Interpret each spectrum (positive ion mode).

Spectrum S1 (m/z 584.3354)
mass=86.0966;height=19 C5H12N+
mass=104.1070;height=44 C5H14NO+
mass=125.0000;height=9 C2H6O4P+
mass=184.0734;height=100 C5H15NO4P+
mass=548.3147;height=5 C30H47NO6P+ loss of 2 H2O
mass=566.3236;height=12 C30H49NO7P+ loss of H2O
Best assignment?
Tentatively the lipid LPC 22:6;O (C30H50NO8P, [M+H]+). Confidence 0.58. tR 9.0 min.

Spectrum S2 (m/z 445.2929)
mass=93.0701;height=5 C7H9+
mass=95.0855;height=12 C7H11+
mass=105.0701;height=6 C8H9+
mass=107.0857;height=10 C8H11+
mass=109.1014;height=9 C8H13+
mass=119.0859;height=7 C9H11+
mass=121.1011;height=11
mass=125.0965;height=6 C8H13O+
mass=133.1015;height=7
mass=135.1169;height=7 C10H15+
mass=147.1174;height=6 C11H15+
mass=225.1100;height=100 C10H18NaO4+
mass=404.2511;height=5
mass=445.2943;height=93 C25H42NaO5+ precursor
Best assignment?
Tentative composition C25H42NaO5+. Confidence 0.59. tR 10.2 min.

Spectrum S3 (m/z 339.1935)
mass=81.0701;height=13 C6H9+
mass=93.0700;height=5 C7H9+
mass=95.0855;height=16 C7H11+
mass=107.0856;height=8 C8H11+
mass=109.1012;height=11 C8H13+
mass=119.0856;height=7 C9H11+
mass=121.1012;height=10
mass=123.1169;height=12 C9H15+
mass=133.1012;height=6
mass=135.1168;height=7 C10H15+
mass=137.1328;height=5 C10H17+
mass=145.1014;height=6 C11H13+
mass=147.1164;height=6 C11H15+
mass=149.1328;height=8 C11H17+
mass=159.1172;height=6 C12H15+
mass=161.1327;height=5 C12H17+
mass=173.1327;height=7 C13H17+
mass=187.1484;height=7 C14H19+
mass=189.1635;height=5 C14H21+
mass=201.1638;height=7 C15H21+
mass=203.1793;height=4 C15H23+
mass=215.1796;height=8 C16H23+
mass=241.1950;height=5 C18H25+ loss of C2H3NaO3
mass=255.2104;height=6 C19H27+ loss of CHNaO3
mass=257.2277;height=5
mass=269.2247;height=4
mass=283.2423;height=8
mass=339.1934;height=100 C20H28NaO3+ precursor
What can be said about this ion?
Tentative composition C20H28NaO3+. Confidence 0.66. tR 10.3 min.

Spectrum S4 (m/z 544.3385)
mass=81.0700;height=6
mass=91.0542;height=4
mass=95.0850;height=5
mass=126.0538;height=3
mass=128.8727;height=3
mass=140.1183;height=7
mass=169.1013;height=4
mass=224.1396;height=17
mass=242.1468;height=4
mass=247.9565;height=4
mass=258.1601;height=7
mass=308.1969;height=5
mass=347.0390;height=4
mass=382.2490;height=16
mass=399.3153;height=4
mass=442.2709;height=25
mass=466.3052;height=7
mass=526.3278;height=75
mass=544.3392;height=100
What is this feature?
Formula candidates: C30H46N3O6+, score 0.83. If right, neutral C30H45N3O6, [M+H]+. Under C30H46N3O6+: peaks explained: 526.3278 C30H44N3O5+, 466.3052 C28H40N3O3+, 442.2709 C25H36N3O4+, 382.2490 C23H32N3O2+, 308.1969 C16H26N3O3+, 258.1601 C15H20N3O+, 224.1396 C11H18N3O2+, 169.1013 C13H13+, 140.1183 C7H14N3+, 95.0850 C7H11+, 91.0542 C7H7+, 81.0700 C6H9+. Losses from the precursor: H2O to 526.3278. tR 8.5 min.

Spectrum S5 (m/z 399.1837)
mass=94.0652;height=43 C6H8N+
mass=116.0262;height=55 C5H7ClN+
mass=129.0701;height=22 C10H9+
mass=130.0418;height=19 C6H9ClN+
mass=141.0701;height=24 C11H9+
mass=144.0811;height=17 C10H10N+
mass=153.0699;height=20 C12H9+
mass=167.0858;height=16 C13H11+
mass=168.0930;height=18 C13H12+•
mass=170.0963;height=18 C12H12N+
mass=179.0858;height=22 C14H11+
mass=184.1122;height=20 C13H14N+
mass=185.1197;height=36 C13H15N+•
mass=192.0934;height=18 C15H12+•
mass=193.1014;height=21 C15H13+
mass=203.0853;height=31 C16H11+
mass=207.1178;height=25 C16H15+
mass=215.0859;height=74 C17H11+
mass=216.0939;height=22 C17H12+•
mass=217.1015;height=39 C17H13+
mass=218.1101;height=16
mass=229.1013;height=28
mass=230.1092;height=97 C18H14+•
mass=231.1176;height=25 C18H15+
mass=233.1346;height=19
mass=245.1326;height=100 C19H17+
mass=247.1355;height=22
mass=262.1589;height=51 C19H20N+
Annotation?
Tentative composition C23H28ClN2O2+. Confidence 0.52. tR 9.1 min.
Ranked candidates for C23H27ClN2O2 [M+H]+: Pinoxepin, OCCN1CCN(CCC=C2c3ccccc3COc3ccc(Cl)cc32)CC1: 49% | none of these: 51%

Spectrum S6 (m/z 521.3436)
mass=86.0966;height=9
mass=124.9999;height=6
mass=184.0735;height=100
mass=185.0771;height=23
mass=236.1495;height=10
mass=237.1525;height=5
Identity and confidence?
Tentatively the lipid LPC 18:2 (C26H50NO7P, [M+H]+). What was isolated is the M+1 isotope of that ion. Confidence 0.55. tR 9.9 min.

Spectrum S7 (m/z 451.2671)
mass=149.0960;height=3 C10H13O+
mass=165.0883;height=5 C8H14NaO2+
mass=183.0635;height=5 C7H12NaO4+
mass=239.0891;height=38 C10H16NaO5+
mass=263.1621;height=4 C14H24NaO3+
mass=307.1512;height=10 C15H24NaO5+
mass=325.1622;height=21 C15H26NaO6+
mass=365.1937;height=64 C18H30NaO6+ loss of C5H10O
mass=451.2673;height=100 C23H40NaO7+ precursor
Identity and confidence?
Tentative composition C23H40NaO7+. Confidence 0.67. tR 10.2 min.

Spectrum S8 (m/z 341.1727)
mass=81.0699;height=12 C6H9+
mass=83.0492;height=28 C5H7O+
mass=91.0543;height=13 C7H7+
mass=93.0698;height=7 C7H9+
mass=95.0854;height=7 C7H11+
mass=105.0699;height=14 C8H9+
mass=107.0858;height=6 C8H11+
mass=109.1014;height=6 C8H13+
mass=117.0699;height=16 C9H9+
mass=119.0854;height=7 C9H11+
mass=121.0645;height=15 C8H9O+
mass=121.1012;height=12
mass=131.0856;height=7 C10H11+
mass=135.1172;height=5 C10H15+
mass=145.1013;height=6 C11H13+
mass=149.0965;height=24 C10H13O+
mass=155.0859;height=5 C12H11+
mass=157.1017;height=12 C12H13+
mass=159.1173;height=5 C12H15+
mass=161.0965;height=6 C11H13O+
mass=169.1023;height=6
mass=171.1167;height=5 C13H15+
mass=181.1019;height=5 C14H13+
mass=183.1174;height=6 C14H15+
mass=197.1314;height=5
mass=323.1650;height=6
mass=323.2009;height=14
mass=341.1722;height=100 C19H26NaO4+ precursor
What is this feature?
Tentative composition C19H26NaO4+. Confidence 0.73. tR 9.8 min.

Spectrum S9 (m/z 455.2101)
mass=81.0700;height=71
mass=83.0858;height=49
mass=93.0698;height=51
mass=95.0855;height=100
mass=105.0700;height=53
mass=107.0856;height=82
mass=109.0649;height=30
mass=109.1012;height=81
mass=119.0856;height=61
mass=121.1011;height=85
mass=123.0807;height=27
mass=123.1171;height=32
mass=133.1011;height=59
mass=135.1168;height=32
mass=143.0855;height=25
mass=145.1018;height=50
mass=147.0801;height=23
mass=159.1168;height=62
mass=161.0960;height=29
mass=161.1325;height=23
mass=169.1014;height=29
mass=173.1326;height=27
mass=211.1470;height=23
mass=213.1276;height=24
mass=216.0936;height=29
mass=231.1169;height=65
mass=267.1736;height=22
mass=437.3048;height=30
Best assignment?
Low-mass fragments fit 173.1326 C13H17+, 169.1014 C13H13+, 161.1325 C12H17+, 159.1168 C12H15+, 145.1018 C11H13+, 143.0855 C11H11+, 135.1168 C10H15+, 123.1171 C9H15+, 123.0807 C8H11O+, 119.0856 C9H11+, 109.1012 C8H13+, 109.0649 C7H9O+, 107.0856 C8H11+, 105.0700 C8H9+, 95.0855 C7H11+, 93.0698 C7H9+, 83.0858 C6H11+, 81.0700 C6H9+. tR 9.6 min.

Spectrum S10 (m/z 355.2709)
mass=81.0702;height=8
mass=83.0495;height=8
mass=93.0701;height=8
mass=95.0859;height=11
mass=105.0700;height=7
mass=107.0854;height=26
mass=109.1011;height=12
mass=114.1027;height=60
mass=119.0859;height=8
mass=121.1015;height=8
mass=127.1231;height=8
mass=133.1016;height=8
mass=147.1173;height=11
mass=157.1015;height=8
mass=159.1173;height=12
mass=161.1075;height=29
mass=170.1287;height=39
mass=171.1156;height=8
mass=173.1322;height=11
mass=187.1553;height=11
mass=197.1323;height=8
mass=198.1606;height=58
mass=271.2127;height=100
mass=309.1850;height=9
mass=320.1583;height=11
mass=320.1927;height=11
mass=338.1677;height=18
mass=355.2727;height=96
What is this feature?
Formula candidates: C18H35N4O3+, score 0.24. Low-mass fragments fit 173.1322 C13H17+, 170.1287 C8H16N3O+, 161.1075 C10H13N2+, 159.1173 C12H15+, 147.1173 C11H15+, 127.1231 C7H15N2+, 119.0859 C9H11+, 114.1027 C5H12N3+, 109.1011 C8H13+, 107.0854 C8H11+, 105.0700 C8H9+, 95.0859 C7H11+, 93.0701 C7H9+, 83.0495 C5H7O+, 81.0702 C6H9+. tR 7.7 min.

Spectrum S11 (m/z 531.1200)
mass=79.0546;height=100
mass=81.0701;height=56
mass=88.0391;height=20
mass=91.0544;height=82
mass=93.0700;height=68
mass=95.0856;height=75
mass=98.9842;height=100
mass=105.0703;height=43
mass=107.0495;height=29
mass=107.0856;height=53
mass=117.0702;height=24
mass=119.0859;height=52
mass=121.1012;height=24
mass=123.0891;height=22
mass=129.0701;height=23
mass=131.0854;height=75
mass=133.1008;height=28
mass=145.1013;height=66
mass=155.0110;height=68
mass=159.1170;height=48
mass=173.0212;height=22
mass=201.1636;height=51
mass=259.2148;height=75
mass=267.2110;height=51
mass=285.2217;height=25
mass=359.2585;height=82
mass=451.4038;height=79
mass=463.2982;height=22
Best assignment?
Low-mass fragments fit 159.1170 C12H15+, 145.1013 C11H13+, 131.0854 C10H11+, 129.0701 C10H9+, 119.0859 C9H11+, 117.0702 C9H9+, 107.0856 C8H11+, 107.0495 C7H7O+, 105.0703 C8H9+, 95.0856 C7H11+, 93.0700 C7H9+, 91.0544 C7H7+, 88.0391 C3H6NO2+, 81.0701 C6H9+, 79.0546 C6H7+. tR 9.9 min.

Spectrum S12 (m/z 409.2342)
mass=79.0544;height=27 C6H7+
mass=81.0700;height=28 C6H9+
mass=84.0445;height=100 C4H6NO+
mass=91.0543;height=25 C7H7+
mass=93.0699;height=56 C7H9+
mass=95.0493;height=10 C6H7O+
mass=95.0853;height=21 C7H11+
mass=97.0651;height=11 C6H9O+
mass=102.0550;height=27 C4H8NO2+
mass=105.0697;height=30 C8H9+
mass=107.0855;height=49 C8H11+
mass=109.0647;height=24 C7H9O+
mass=109.1012;height=23 C8H13+
mass=111.0803;height=40 C7H11O+
mass=116.0708;height=22 C5H10NO2+
mass=117.0699;height=25 C9H9+
mass=119.0855;height=26 C9H11+
mass=121.1011;height=11
mass=123.0805;height=30 C8H11O+
mass=135.0802;height=59 C9H11O+
mass=145.0644;height=25 C10H9O+
mass=145.1010;height=24 C11H13+
mass=163.0758;height=25 C10H11O2+
mass=173.0964;height=10 C12H13O+
mass=218.1177;height=10 C13H16NO2+
mass=257.0900;height=11 C11H15NO6+•
mass=264.1236;height=22 C14H18NO4+
mass=374.2036;height=19
What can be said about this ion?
Tentative composition C21H33N2O6+. Another ion of the same compound would help confirm this. Confidence 0.81. tR 7.8 min.

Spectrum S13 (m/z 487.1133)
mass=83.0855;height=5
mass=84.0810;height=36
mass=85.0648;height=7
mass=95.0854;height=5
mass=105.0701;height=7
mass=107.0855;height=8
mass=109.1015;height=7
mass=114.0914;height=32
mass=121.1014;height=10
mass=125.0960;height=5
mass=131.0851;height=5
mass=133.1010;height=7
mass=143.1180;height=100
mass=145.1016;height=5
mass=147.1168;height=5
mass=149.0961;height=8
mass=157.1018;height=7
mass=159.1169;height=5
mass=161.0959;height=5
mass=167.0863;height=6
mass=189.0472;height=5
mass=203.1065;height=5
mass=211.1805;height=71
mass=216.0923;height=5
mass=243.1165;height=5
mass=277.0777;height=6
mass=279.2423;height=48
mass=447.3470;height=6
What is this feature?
Low-mass fragments fit 159.1169 C12H15+, 157.1018 C12H13+, 149.0961 C10H13O+, 143.1180 C7H15N2O+, 131.0851 C10H11+, 114.0914 C6H12NO+, 109.1015 C8H13+, 107.0855 C8H11+, 105.0701 C8H9+, 85.0648 C5H9O+, 84.0810 C5H10N+. tR 8.3 min.

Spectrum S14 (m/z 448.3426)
mass=93.0698;height=14 C7H9+
mass=95.0856;height=16 C7H11+
mass=96.0808;height=13 C6H10N+
mass=98.0965;height=9 C6H12N+
mass=107.0855;height=21 C8H11+
mass=109.1012;height=53 C8H13+
mass=112.1122;height=98 C7H14N+
mass=119.0856;height=17 C9H11+
mass=121.0648;height=11 C8H9O+
mass=133.1013;height=17
mass=145.1010;height=25 C11H13+
mass=147.0807;height=19 C10H11O+
mass=149.0965;height=48 C10H13O+
mass=149.1326;height=20 C11H17+
mass=150.0999;height=13
mass=159.1170;height=47 C12H15+
mass=173.1321;height=10 C13H17+
mass=187.1483;height=68 C14H19+
mass=205.1586;height=49 C14H21O+
mass=213.1252;height=10
mass=215.1437;height=11 C15H19O+
mass=269.1896;height=100
mass=395.2991;height=14
mass=407.1616;height=50
mass=412.3278;height=12
mass=430.2892;height=15
mass=430.3372;height=24
mass=448.3457;height=64 C27H46NO4+ precursor
What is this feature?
Ion formula C27H46NO4+; adduct and structure open. Confidence 1.00. tR 10.3 min.

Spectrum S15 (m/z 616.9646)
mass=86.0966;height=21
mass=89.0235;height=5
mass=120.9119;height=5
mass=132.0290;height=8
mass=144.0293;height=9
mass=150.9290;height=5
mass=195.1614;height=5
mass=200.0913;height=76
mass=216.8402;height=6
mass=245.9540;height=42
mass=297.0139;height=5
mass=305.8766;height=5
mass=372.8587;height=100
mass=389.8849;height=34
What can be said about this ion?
Low-mass fragments fit 144.0293 C5H6NO4+, 89.0235 C3H5O3+, 86.0966 C5H12N+. tR 7.8 min.

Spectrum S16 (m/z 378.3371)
mass=100.0757;height=73 C5H10NO+
mass=118.0864;height=14 C5H12NO2+
mass=186.1489;height=100 C10H20NO2+
mass=301.2157;height=8
mass=378.3368;height=98 C24H44NO2+ precursor
Identity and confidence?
Tentative composition C24H44NO2+. Confidence 0.72. tR 9.5 min.

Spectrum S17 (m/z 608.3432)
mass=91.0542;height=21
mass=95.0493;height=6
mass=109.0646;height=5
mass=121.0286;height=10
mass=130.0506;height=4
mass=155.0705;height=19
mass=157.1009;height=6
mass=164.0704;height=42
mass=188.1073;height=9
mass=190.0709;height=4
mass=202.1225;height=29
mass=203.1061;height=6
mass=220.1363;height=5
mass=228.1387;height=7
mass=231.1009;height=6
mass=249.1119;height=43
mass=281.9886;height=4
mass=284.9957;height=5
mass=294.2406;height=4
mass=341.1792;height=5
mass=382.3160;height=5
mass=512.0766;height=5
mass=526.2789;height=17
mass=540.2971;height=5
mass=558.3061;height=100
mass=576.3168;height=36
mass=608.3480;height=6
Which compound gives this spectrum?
Formula candidates: C32H50NO10+, score 0.81. If right, neutral C32H46O10, [M+NH4]+. Under C32H50NO10+: fragment formulas: 576.3168 C31H46NO9+, 558.3061 C31H44NO8+, 540.2971 C31H42NO7+, 526.2789 C30H40NO7+, 249.1119 C14H17O4+, 231.1009 C14H15O3+, 228.1387 C15H18NO+, 203.1061 C13H15O2+, 202.1225 C13H16NO+, 190.0709 C7H12NO5+, 188.1073 C12H14NO+, 164.0704 C9H10NO2+, 157.1009 C12H13+, 155.0705 C8H11O3+, 121.0286 C7H5O2+, 109.0646 C7H9O+, 95.0493 C6H7O+, 91.0542 C7H7+. Losses from the precursor: CH4O to 576.3168. tR 9.2 min.

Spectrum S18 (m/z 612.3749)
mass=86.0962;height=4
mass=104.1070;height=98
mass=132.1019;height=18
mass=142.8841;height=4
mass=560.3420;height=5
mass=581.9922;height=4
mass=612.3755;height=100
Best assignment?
Formula candidates: C32H54NO10+, score 0.74. Low-mass fragments fit 132.1019 C6H14NO2+, 104.1070 C5H14NO+. tR 8.3 min.

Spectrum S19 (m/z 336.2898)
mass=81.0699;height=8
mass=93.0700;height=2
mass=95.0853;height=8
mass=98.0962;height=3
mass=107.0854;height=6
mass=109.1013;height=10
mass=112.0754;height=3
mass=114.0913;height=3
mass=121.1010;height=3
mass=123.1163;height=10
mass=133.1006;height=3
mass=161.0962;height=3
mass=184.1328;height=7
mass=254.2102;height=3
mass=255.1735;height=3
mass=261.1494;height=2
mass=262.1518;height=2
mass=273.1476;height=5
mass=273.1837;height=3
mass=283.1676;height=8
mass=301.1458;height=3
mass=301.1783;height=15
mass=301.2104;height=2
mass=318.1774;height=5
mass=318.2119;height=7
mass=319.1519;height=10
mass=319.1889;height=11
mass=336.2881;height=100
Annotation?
Ion formula C21H38NO2+; adduct and structure open. tR 8.0 min.

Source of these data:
Source given for the study: environmental samples
Acquired on: Q Exactive
Study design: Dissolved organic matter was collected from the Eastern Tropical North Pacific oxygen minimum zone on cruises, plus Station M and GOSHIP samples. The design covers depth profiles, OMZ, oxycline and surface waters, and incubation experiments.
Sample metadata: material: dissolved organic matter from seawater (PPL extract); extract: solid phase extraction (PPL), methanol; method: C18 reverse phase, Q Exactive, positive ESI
Title: Lab ETNP 2017 and 2018
Repository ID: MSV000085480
